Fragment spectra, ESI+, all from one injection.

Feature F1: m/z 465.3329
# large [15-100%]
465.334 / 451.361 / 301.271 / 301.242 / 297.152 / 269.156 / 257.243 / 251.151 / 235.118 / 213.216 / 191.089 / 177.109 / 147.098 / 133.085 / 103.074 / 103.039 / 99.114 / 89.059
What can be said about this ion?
Fragments with one fitting formula: 103.039 C4H7O3+, 89.059 C4H9O2+. Often a marker: 89.059 (polyethylene glycol unit); isomers are possible. Formula: undetermined. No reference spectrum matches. Retention 398 s.

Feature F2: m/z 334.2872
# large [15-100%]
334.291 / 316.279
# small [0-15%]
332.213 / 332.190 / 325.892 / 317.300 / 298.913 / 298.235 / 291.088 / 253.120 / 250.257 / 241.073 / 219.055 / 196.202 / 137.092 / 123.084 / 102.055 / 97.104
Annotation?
Losses from the precursor: H2O to 316.279. Fragments with one fitting formula: 102.055 C4H8NO2+. Formula: undetermined. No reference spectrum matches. Retention 288 s.

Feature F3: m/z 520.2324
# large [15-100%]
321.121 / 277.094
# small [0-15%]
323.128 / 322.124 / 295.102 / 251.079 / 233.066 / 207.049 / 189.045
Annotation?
Ranked ion formulas (unconfirmed): C23H39NO10P+ 0.12. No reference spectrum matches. Retention 126 s.

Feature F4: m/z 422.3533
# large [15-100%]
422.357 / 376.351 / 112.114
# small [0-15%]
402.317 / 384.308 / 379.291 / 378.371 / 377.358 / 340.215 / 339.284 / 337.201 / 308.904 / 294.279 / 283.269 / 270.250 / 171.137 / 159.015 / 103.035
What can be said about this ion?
Losses from the precursor: CH2O2 to 376.351. Fragments with one fitting formula: 112.114 C7H14N+. Formula: undetermined. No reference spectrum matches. Retention 440 s.

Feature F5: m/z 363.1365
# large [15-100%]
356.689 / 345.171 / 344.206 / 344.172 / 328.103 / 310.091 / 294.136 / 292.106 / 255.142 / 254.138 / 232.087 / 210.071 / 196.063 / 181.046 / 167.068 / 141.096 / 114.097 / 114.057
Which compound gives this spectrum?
Fragments with one fitting formula: 114.057 C5H8NO2+. Formula: undetermined. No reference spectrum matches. Retention 175 s.

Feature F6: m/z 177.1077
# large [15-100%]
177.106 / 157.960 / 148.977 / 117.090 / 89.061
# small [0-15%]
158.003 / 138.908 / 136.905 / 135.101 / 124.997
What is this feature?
Formula: undetermined. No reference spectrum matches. Retention 109 s.

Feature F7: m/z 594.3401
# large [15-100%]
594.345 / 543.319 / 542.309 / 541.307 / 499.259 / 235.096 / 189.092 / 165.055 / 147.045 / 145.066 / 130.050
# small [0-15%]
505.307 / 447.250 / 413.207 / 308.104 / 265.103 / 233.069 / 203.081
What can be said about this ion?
Ranked ion formulas (unconfirmed): C28H53NO10P+ 0.16. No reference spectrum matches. Retention 184 s.

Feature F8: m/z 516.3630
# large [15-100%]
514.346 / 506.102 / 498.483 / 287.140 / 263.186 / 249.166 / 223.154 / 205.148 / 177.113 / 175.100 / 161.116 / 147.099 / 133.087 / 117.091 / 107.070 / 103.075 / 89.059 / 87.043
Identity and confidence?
Fragments with one fitting formula: 107.070 C4H11O3+, 89.059 C4H9O2+, 87.043 C4H7O2+. Often a marker: 89.059 (polyethylene glycol unit); isomers are possible. Formula: undetermined. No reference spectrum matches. Retention 254 s.

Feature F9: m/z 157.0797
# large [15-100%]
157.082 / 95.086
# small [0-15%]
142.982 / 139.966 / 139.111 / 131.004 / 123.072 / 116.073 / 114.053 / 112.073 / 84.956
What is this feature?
Fragments with one fitting formula: 95.086 C7H11+. Ranked ion formulas (unconfirmed): C7H13N2S+ 0.08. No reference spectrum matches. Retention 116 s.

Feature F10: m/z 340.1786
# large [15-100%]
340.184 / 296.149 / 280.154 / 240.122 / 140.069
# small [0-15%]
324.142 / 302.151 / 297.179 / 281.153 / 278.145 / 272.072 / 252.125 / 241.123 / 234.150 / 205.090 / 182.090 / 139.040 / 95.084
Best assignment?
Ranked ion formulas (unconfirmed): C17H26NO6+ 0.09. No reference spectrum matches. Retention 150 s.

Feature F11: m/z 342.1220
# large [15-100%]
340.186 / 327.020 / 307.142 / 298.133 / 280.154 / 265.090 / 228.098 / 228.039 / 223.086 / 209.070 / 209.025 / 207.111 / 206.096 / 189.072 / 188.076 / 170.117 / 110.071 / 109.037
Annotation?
Losses from the precursor: CO2 to 298.133. Formula: undetermined. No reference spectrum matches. Retention 72 s.

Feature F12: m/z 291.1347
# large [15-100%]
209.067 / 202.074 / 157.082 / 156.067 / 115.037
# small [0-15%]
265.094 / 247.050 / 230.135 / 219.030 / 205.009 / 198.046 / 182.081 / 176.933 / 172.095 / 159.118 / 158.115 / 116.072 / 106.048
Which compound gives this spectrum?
Fragments with one fitting formula: 116.072 C5H10NO2+, 106.048 C3H8NO3+. Formula: undetermined. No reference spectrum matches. Retention 96 s.

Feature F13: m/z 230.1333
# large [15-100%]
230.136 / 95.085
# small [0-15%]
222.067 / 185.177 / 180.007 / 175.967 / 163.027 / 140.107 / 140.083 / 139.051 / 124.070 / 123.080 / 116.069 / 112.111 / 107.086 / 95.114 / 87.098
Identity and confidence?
Fragments with one fitting formula: 112.111 C7H14N+, 107.086 C8H11+. Formula: undetermined. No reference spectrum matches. Retention 104 s.

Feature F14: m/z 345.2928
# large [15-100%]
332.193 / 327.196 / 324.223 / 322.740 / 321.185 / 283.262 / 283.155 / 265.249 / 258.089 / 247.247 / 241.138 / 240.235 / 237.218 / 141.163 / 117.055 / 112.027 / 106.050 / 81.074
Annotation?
Fragments with one fitting formula: 141.163 C10H21+. Formula: undetermined. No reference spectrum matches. Retention 390 s.

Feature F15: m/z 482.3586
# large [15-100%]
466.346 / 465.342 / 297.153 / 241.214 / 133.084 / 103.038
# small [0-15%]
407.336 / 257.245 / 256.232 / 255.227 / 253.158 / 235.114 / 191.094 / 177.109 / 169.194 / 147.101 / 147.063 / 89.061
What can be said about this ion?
Fragments with one fitting formula: 169.194 C12H25+, 103.038 C4H7O3+, 89.061 C4H9O2+. Formula: undetermined. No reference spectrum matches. Retention 398 s.

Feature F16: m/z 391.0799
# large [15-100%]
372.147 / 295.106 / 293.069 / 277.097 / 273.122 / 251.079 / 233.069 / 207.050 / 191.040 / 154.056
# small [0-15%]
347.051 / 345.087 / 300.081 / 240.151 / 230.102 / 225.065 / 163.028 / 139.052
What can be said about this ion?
Ranked ion formulas (unconfirmed): C14H19N2O9S+ 0.14. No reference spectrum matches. Retention 103 s.

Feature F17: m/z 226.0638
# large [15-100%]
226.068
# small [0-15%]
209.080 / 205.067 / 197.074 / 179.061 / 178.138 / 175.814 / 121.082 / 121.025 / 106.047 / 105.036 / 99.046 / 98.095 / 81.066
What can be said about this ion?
Fragments with one fitting formula: 99.046 C5H7O2+, 98.095 C6H12N+. Formula: undetermined. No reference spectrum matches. Retention 71 s.

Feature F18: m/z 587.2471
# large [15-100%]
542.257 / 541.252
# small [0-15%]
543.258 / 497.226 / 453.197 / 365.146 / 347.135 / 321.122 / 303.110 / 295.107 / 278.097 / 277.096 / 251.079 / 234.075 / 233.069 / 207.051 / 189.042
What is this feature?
Ranked ion formulas (unconfirmed): C29H39N4O7S+ 0.09. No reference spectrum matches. Retention 167 s.

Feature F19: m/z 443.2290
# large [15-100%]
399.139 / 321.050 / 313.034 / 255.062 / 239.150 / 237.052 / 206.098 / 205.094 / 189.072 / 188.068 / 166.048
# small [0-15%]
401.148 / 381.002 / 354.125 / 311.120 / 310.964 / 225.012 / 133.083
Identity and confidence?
Ranked ion formulas (unconfirmed): C23H31N4O5+ 0.08. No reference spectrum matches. Retention 81 s.

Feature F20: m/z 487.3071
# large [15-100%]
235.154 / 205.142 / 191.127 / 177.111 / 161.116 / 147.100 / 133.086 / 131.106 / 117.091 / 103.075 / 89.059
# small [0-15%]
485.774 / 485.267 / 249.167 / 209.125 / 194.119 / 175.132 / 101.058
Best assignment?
Fragments with one fitting formula: 89.059 C4H9O2+. Often a marker: 89.059 (polyethylene glycol unit); isomers are possible. Formula: undetermined. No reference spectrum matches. Retention 321 s.

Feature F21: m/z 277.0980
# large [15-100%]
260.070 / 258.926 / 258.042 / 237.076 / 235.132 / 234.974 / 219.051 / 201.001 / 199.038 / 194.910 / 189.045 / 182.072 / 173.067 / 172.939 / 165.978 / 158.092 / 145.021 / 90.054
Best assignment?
Losses from the precursor: NH3 to 260.070. Fragments with one fitting formula: 90.054 C3H8NO2+. Formula: undetermined. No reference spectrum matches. Retention 80 s.

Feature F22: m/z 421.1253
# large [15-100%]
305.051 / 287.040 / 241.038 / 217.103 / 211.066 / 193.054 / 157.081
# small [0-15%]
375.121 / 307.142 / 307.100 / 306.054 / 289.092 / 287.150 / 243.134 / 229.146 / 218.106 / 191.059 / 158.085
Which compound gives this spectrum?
The ion at 211.066 would be the monomer if this is a proton-bound dimer. Ranked ion formulas (unconfirmed): C20H25N2O4S2+ 0.30. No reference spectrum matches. Retention 59 s.

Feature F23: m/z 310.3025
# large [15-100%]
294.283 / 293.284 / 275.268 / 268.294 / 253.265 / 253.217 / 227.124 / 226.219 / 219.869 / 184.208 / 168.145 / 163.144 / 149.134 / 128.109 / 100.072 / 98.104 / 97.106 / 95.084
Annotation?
Losses from the precursor: C2H2O to 268.294. Formula: undetermined. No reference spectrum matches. Retention 470 s.

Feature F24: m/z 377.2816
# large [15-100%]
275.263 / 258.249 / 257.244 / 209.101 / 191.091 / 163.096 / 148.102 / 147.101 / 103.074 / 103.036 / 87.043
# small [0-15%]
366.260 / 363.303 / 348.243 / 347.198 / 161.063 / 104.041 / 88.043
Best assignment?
Fragments with one fitting formula: 87.043 C4H7O2+. Formula: undetermined. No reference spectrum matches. Retention 399 s.

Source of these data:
Species: Homo sapiens
Mass spectrometer: maXis
Study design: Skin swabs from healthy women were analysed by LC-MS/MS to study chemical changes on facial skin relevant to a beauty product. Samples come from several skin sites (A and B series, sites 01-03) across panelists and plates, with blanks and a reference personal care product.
Run details: method: C18 reverse phase, ESI positive, maXis; extract: ethanol-water 1:1; material: facial skin swab; clinical group: healthy
Title: Shiseido skin samples
